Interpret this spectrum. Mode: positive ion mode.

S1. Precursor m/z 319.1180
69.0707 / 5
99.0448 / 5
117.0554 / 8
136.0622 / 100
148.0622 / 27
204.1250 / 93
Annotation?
The ion is C17H19O6+. A better scan would help confirm this. Some main peaks are unassigned, so the spectrum may be mixed. RT = 574 s

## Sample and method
Organism or sample type: Cyrtopodium glutiniferum
Acquired on: Q Exactive Plus
Preparation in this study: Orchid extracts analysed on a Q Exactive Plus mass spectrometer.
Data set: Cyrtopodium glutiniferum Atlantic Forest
